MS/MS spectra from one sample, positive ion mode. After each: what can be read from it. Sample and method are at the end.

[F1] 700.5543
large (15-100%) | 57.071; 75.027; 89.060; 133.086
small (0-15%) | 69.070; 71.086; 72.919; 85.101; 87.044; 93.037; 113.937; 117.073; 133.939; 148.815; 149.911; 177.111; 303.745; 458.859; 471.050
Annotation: Tentatively CCCCCCCCCCCCCCCCOCCOCCOCCOCCOCCOCCOCCOCCOCCOCCO or a related isomer (C36H74O11, [M+NH4]+). Confidence 0.54. Retention 707 s.
Fragment ions: 57.071 C4H9+ | 69.070 C5H9+ | 71.086 C5H11+ | 85.101 C6H13+ | 87.044 C4H7O2+ | 89.060 C4H9O2+ | 133.086 C6H13O3+ | 177.111 C8H17O4+
Candidates for C36H74O11 [M+NH4]+, with the chance of each: CCCCCCCCCCCCCCCCOCCOCCOCCOCCOCCOCCOCCOCCOCCOCCO (0.54) | none of these (0.46)

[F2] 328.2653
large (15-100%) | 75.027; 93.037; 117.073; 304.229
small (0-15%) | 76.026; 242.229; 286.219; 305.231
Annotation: Tentative formulas, best first: C19H38NOS+ (68% of fragment height). Precursor loses C3H6 to 286.219. Retention 707 s.

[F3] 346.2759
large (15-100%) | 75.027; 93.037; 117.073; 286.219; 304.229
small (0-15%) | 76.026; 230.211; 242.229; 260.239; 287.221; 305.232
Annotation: Tentative formulas, best first: C19H40NO2S+ (80% of fragment height). Precursor loses C3H6 to 304.229. Retention 707 s.

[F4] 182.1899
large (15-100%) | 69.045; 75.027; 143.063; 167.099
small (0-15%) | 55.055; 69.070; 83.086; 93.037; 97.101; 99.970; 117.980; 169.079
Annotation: Composition C12H24N+; not identified further. Much of the strong signal is not assigned to this ion. Retention 709 s.

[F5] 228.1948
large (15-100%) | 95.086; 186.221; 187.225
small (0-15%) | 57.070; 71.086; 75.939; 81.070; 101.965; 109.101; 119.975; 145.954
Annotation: Composition C13H26NO2+; not identified further. This scan alone may not settle the call. Much of the strong signal is not assigned to this ion. Retention 712 s.

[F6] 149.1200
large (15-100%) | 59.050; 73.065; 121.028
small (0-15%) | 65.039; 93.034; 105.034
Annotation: No annotation. Retention 714 s.

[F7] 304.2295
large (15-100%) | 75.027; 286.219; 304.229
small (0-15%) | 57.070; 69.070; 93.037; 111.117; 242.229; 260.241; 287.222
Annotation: Tentative formulas, best first: C16H34NO2S+ (77% of fragment height). The first would be C16H33NO2S as [M+H]+. Under C16H34NO2S+: fragment formulas: 286.219 C16H32NOS+, 260.241 C15H34NS+, 111.117 C8H15+, 93.037 C3H9OS+, 75.027 C3H7S+, 69.070 C5H9+, 57.070 C4H9+. Precursor loses H2O to 286.219. Retention 715 s.

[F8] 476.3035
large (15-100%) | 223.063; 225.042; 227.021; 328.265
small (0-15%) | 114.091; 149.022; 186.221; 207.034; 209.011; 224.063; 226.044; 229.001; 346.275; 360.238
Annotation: Reads as siloxane background ion. Confidence 0.95. Retention 716 s.

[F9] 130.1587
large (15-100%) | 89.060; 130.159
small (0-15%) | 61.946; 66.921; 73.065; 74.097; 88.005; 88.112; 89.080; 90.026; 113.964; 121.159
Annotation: Composition C8H20N+; not identified further. Retention 717 s.

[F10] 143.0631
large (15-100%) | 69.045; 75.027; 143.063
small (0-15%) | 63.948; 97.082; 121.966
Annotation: Likely formula C6H10N2S ([M+H]+, ion C6H11N2S+). Confidence 0.89. Retention 720 s.
Fragment ions: 69.045 C3H5N2+ (C3H6S lost) | 75.027 C3H7S+ (C3H4N2 lost) | 143.063 precursor
Candidates for C6H10N2S [M+H]+, with the chance of each: 3-imidazol-1-ylpropane-1-thiol, SCCCn1ccnc1 (0.08) | 2-pyrazol-1-ylpropane-2-thiol, CC(C)(S)n1cccn1 (0.04) | 1-imidazol-1-ylpropane-2-thiol, CC(S)Cn1ccnc1 (0.03) | none of these (0.85)

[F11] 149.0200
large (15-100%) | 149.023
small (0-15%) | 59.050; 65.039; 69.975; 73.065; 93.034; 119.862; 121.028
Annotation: Composition C8H5O3+; not identified further. Retention 723 s.

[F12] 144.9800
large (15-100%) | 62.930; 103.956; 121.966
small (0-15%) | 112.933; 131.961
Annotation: Reads as inorganic or metal-containing ion. Confidence 0.80. Retention 723 s.

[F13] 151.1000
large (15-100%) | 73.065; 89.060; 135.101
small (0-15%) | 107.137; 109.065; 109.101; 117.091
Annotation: Small ions: 109.101 C8H13+, 109.065 C7H9O+. Retention 724 s.

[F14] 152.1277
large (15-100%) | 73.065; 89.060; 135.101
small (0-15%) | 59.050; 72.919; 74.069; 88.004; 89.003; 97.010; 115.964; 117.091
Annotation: [M+NH4]+ of C6H14O3, probably 2-(2-Ethoxyethoxy)ethanol, CCOCCOCCO. Confidence 0.81. Retention 725 s.
Fragment ions: 59.050 C3H7O+ (C3H11NO2 lost) | 73.065 C4H9O+ (*CCOCC) | 89.060 C4H9O2+ (C2H9NO lost) | 117.091 C6H13O2+ (H2O + NH3 lost) | 135.101 C6H15O3+ (NH3 lost)
Candidates for C6H14O3 [M+NH4]+, with the chance of each: 2-(2-Ethoxyethoxy)ethanol, CCOCCOCCO (0.81) | none of these (0.19)

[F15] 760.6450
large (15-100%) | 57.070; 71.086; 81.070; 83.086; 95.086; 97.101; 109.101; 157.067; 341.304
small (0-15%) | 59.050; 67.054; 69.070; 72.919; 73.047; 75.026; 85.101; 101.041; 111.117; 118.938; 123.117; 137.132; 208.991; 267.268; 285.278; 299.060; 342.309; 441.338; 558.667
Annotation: Small ions: 137.132 C10H17+, 123.117 C9H15+, 111.117 C8H15+, 109.101 C8H13+, 97.101 C7H13+, 95.086 C7H11+, 85.101 C6H13+, 83.086 C6H11+, 81.070 C6H9+, 71.086 C5H11+, 69.070 C5H9+, 67.054 C5H7+, 57.070 C4H9+. Retention 729 s.

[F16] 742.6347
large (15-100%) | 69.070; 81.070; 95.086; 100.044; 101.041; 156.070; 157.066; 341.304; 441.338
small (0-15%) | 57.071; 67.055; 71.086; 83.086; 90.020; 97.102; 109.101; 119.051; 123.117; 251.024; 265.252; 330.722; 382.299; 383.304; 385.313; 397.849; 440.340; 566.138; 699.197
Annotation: Small ions: 123.117 C9H15+, 109.101 C8H13+, 97.102 C7H13+, 95.086 C7H11+, 83.086 C6H11+, 81.070 C6H9+, 69.070 C5H9+, 67.055 C5H7+, 57.071 C4H9+. Retention 731 s.

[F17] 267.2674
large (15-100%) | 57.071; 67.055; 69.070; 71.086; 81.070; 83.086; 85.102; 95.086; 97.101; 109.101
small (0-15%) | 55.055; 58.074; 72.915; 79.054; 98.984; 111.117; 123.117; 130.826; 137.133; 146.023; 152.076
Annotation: Tentatively the lipid FOH 18:2 (C18H34O, [M+H]+). Confidence 0.53. Retention 732 s.
Fragment ions: 55.055 C4H7+ | 57.071 C4H9+ | 67.055 C5H7+ | 69.070 C5H9+ | 71.086 C5H11+ | 81.070 C6H9+ | 83.086 C6H11+ | 85.102 C6H13+ | 95.086 C7H11+ | 97.101 C7H13+ | 109.101 C8H13+ | 111.117 C8H15+ | 123.117 C9H15+

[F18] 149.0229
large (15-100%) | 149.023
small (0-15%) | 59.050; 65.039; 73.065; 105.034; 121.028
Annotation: Composition C8H5O3+; not identified further. Retention 734 s.

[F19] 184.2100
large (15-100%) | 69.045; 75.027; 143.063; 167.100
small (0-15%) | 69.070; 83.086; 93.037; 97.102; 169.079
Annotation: Not annotated. Retention 736 s.

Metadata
Listed for the study as a whole: Bacteria, Fungi
Acquired on: Q Exactive Plus
Setting: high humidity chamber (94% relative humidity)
Material: building material coupon swab
Project: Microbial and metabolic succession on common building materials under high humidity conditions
